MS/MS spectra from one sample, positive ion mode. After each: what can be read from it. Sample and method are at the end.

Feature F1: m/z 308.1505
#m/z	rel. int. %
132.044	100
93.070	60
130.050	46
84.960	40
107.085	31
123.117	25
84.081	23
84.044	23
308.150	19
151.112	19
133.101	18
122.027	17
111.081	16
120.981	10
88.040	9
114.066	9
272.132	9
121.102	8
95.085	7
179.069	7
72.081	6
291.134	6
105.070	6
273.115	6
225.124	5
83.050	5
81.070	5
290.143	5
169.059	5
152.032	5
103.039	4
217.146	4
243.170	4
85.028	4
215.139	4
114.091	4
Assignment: Low-mass fragments fit 151.112 C10H15O+, 133.101 C10H13+, 130.050 C5H8NO3+, 123.117 C9H15+, 121.102 C9H13+, 114.066 C4H8N3O+, 111.081 C7H11O+, 107.085 C8H11+, 105.070 C8H9+, 95.085 C7H11+, 93.070 C7H9+, 88.040 C3H6NO2+, 84.081 C5H10N+, 84.044 C4H6NO+, 83.050 C5H7O+, 81.070 C6H9+, 72.081 C4H10N+. Often a marker: 84.081 (lysine or pipecolate immonium), 84.044 (glutamate or glutamine fragment); isomers are possible. Formula: undetermined. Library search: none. Retention time: 0.9 min.

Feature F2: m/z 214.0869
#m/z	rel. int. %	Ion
214.087	100	precursor
150.089	80	C7H13NNaO+ (CH4OS lost)
72.081	39	C4H10N+
70.065	29	C4H8N+
61.040	24
195.113	20
177.102	17
196.097	15
180.138	13
196.133	11
168.102	10
150.007	10
167.118	10
88.076	10	C4H10NO+
135.092	9
125.071	9
109.065	9	C7H9O+
153.054	6
170.943	6
136.074	6	C6H11NNaO+ (C2H6OS lost)
151.076	6
155.070	5
84.045	5	C4H6NO+
95.086	5	C7H11+
178.085	5
97.065	5	C6H9O+
137.060	5
170.081	5
154.086	5
99.044	4	C5H7O2+
155.082	4
149.107	4
111.044	4	C6H7O2+
195.096	4
105.070	4	C8H9+
189.044	4
Assignment: Best ion formula, uncertain: C8H17NNaO2S+. Another ion of the same compound would help confirm this. Confidence 0.70. Retention time: 0.9 min.

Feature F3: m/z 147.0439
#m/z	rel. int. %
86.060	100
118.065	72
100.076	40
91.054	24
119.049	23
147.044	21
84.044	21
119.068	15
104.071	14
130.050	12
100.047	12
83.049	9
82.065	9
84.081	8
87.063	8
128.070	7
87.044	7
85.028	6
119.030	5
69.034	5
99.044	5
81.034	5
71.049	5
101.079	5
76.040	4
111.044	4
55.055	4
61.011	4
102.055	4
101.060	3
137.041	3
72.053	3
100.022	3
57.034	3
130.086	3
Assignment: Best ion formula, uncertain: C9H7O2+. A better scan would help confirm this. Some main peaks are unassigned, so the spectrum may be mixed. Retention time: 0.9 min.

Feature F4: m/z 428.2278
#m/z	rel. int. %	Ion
428.228	100	precursor
252.196	93	C15H26NO2+
241.073	67
234.186	56	C15H24NO+
188.070	21	C11H10NO2+
177.055	20	C10H9O3+
176.143	19	C12H18N+
211.057	17
146.060	8	C9H8NO+
192.065	8	C10H10NO3+
272.107	7
249.060	7	C9H13O8+
85.028	6	C4H5O2+
249.013	6
410.214	6
181.041	6
233.040	6
216.174	6	C15H22N+
181.072	5
144.065	5	C6H10NO3+
253.198	5
84.081	3
Assignment: Best ion formula, uncertain: C21H34NO8+. Confidence 0.51. Retention time: 0.9 min.

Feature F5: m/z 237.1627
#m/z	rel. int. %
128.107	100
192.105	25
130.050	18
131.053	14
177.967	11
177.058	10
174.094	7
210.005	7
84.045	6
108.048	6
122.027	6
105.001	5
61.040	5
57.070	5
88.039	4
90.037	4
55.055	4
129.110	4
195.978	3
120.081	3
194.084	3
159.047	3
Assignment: Mass differences fit C2H7N to 192.105. Formula candidates: C10H25N2O2S+ (66% of fragment height). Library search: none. Retention time: 0.9 min.

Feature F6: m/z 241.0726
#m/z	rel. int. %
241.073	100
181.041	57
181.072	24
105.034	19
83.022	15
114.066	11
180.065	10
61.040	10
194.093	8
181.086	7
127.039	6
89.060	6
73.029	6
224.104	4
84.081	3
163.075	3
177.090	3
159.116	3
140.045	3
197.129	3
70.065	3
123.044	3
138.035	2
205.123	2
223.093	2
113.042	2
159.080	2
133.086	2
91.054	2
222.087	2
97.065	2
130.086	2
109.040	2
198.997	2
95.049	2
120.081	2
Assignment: Low-mass fragments fit 127.039 C6H7O3+, 89.060 C4H9O2+, 84.081 C5H10N+, 73.029 C3H5O2+. Formula: undetermined. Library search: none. Retention time: 0.9 min.

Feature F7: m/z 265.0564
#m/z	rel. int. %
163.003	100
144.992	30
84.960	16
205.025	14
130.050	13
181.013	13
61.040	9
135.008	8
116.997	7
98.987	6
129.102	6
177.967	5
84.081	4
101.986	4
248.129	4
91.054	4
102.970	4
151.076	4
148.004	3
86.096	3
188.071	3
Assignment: Low-mass fragments fit 129.102 C6H13N2O+. Formula: undetermined. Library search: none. Retention time: 1.0 min.

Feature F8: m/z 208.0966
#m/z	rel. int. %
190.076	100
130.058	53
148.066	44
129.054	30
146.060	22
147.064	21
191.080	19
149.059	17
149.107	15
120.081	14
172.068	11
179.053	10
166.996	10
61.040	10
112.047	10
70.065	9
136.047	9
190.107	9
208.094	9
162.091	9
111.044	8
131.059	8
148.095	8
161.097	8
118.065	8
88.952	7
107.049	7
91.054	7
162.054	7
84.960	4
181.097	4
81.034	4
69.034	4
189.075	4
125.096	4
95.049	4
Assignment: Best ion formula, uncertain: C11H14NO3+. Another ion of the same compound would help confirm this. Some main peaks are unassigned, so the spectrum may be mixed. Retention time: 1.0 min.

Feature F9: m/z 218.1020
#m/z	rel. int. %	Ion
72.081	100	C4H10N+
154.086	69	C8H12NO2+ (CH2O2 + H2O lost)
173.108	53
68.050	43	C4H6N+
101.023	39	C4H5O3+
154.123	38
172.133	38
172.097	36	C8H14NO3+ (CH2O2 lost)
61.040	27
176.070	24
118.086	20	C5H12NO2+
177.967	20
200.092	19	C9H14NO4+ (H2O lost)
100.039	17	C4H6NO2+
158.082	16
200.129	16
145.076	15
144.081	13
116.053	10
172.076	9
174.111	9
146.096	9
86.097	8	C5H12N+
90.948	8
95.049	8	C6H7O+
135.080	8
130.974	8
85.028	8	C4H5O2+
148.001	7
55.055	7	C4H7+
163.075	7
131.053	7
93.070	7	C7H9+
130.065	7
55.018	7	C3H3O+
200.072	7
Assignment: Tentatively 2-(3-carboxypropanoylamino)-3-methylbutanoic acid, CC(C)C(NC(=O)CCC(=O)O)C(=O)O (C9H15NO5, [M+H]+). Confidence 0.66. Retention time: 1.0 min.
Structure candidates for C9H15NO5 [M+H]+, most likely first: 2-(3-carboxypropanoylamino)-3-methylbutanoic acid, CC(C)C(NC(=O)CCC(=O)O)C(=O)O, p=66%; N-(3-carboxypropanoyl)-norvaline, CCCC(NC(=O)CCC(=O)O)C(=O)O, p=4%; something else, p=30%

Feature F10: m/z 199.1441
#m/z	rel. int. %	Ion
199.144	100	precursor
153.139	55	C9H17N2+ (CH2O2 lost)
163.087	19
135.080	17	C9H11O+ (CH8N2O lost)
135.008	17
171.088	17
93.070	17	C7H9+
116.997	15
152.082	14
181.099	13
74.097	13	C4H12N+
153.091	12	C9H13O2+ (CH6N2 lost)
135.092	11	C8H11N2+ (C2H8O2 lost)
121.076	11	C7H9N2+ (C3H10O2 lost)
154.086	10	C8H12NO2+ (C2H7N lost)
130.974	9
70.065	8	C4H8N+
153.102	8	C8H13N2O+ (C2H6O lost)
107.085	7	C8H11+ (C2H8N2O2 lost)
181.072	7
97.076	7	C5H9N2+
152.107	7	C9H14NO+ (CH5NO lost)
128.951	7
177.029	6
163.075	6
146.961	6
98.987	6
181.085	5
139.075	5	C8H11O2+ (C2H8N2 lost)
79.054	5	C6H7+
72.081	5	C4H10N+
125.071	5	C6H9N2O+ (C4H10O lost)
125.096	5	C8H13O+ (C2H6N2O lost)
97.101	5	C7H13+
100.076	5	C5H10NO+ (C5H9NO lost)
76.039	5	C2H6NO2+
Assignment: Ion formula C10H19N2O2+; adduct and structure open. Confidence 0.94. Retention time: 1.0 min.
Structure candidates, most likely first: Homoveratrylamine, COc1ccc(CCN)cc1OC as [M+NH4]+, p=30%; 2-(3-cyanopropylamino)-4-methylpentanoic acid, CC(C)CC(NCCCC#N)C(=O)O as [M+H]+, p=15%; something else, p=55%

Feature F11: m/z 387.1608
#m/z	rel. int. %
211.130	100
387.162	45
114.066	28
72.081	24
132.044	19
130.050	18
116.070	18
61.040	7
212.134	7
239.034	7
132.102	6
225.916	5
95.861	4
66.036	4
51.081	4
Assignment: Best ion formula, uncertain: C16H28NaO9+. Another ion of the same compound would help confirm this. Retention time: 1.0 min.

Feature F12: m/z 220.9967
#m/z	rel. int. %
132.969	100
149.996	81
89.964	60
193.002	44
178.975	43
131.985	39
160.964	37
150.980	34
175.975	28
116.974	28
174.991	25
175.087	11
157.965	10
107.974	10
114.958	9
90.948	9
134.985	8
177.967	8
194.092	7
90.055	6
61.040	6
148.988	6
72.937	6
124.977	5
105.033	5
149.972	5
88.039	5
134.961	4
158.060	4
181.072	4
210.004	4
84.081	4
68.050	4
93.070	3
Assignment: Likely inorganic or metal-containing ion. Confidence 0.80. Retention time: 1.0 min.

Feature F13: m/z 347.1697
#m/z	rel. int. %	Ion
135.117	100	C10H15+
172.037	77	C7H8O5+•
153.127	76	C10H17O+
107.086	64	C8H11+
102.091	63
141.018	40	C6H5O4+
93.070	37	C7H9+
262.041	31
195.000	30
85.029	27	C4H5O2+
245.033	26
95.085	21	C7H11+
153.054	18	C8H9O3+
195.065	10
121.101	10	C9H13+
160.028	10
81.070	9	C6H9+
136.121	8
244.032	7
62.060	6
114.066	6
171.138	6	C10H19O2+
123.117	6	C9H15+
288.021	6
130.050	6
213.009	5
263.043	5
72.081	5
245.011	5
103.094	5
103.038	4	C4H7O3+
242.127	4
84.081	4
306.028	4
190.934	4
61.040	4
Assignment: Ion C16H27O8+, likely [M+H]+ of C16H26O8; structure open. Confidence 0.83. Retention time: 1.0 min.

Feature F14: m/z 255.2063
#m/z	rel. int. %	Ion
169.133	100	C9H17N2O+ (C5H10O lost)
100.076	81	C5H10NO+
177.029	25
152.974	16
84.081	13	C5H10N+
167.118	11	C9H15N2O+ (C5H12O lost)
159.019	11
194.995	11
170.984	9
209.128	9
116.997	8
98.986	8
255.206	7	precursor
135.008	7
150.091	6
170.136	5
213.006	5
126.091	4
Assignment: Best ion formula, uncertain: C14H27N2O2+. Confidence 0.77. Retention time: 1.0 min.

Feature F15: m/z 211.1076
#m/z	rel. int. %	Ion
211.108	100	precursor
70.065	27	C4H8N+
86.060	12	C4H8NO+
114.055	8	C5H8NO2+ (C5H7NO lost)
168.946	8
98.060	6	C5H8NO+
150.936	3
164.082	2
194.095	2
180.064	1
111.044	1	C6H7O2+
105.034	1
68.050	1
Assignment: [M+H]+ of C10H14N2O3; a weak lead is Cyclic-Pro-hyp, O=C1C2CC(O)CN2C(=O)C2CCCN12 or something close to it. Class: Carboxylic acids and derivatives. Confidence 0.61. Retention time: 1.0 min.
Structure candidates for C10H14N2O3 [M+H]+, most likely first: Cyclic-Pro-hyp, O=C1C2CC(O)CN2C(=O)C2CCCN12, p=61%; something else, p=39%

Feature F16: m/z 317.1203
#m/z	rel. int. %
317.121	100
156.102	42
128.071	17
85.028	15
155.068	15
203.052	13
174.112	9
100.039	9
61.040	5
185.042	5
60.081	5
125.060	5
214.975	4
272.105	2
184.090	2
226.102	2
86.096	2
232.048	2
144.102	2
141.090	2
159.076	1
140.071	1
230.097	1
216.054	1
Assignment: Best ion formula, uncertain: C12H22NaO8+. Another ion of the same compound would help confirm this. Retention time: 1.0 min.

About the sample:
Organism or sample type: Homo sapiens
Mass spectrometer: Q Exactive
Preparation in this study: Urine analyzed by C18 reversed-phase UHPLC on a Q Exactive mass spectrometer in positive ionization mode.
Material: urine
Clinical group: type 1 diabetes
Method: C18 RP-UHPLC positive mode, Q Exactive
Data set: SEED Grants - - Urine
Tags: GNPS, Urine, SEED Grants, Metabolomics
Repository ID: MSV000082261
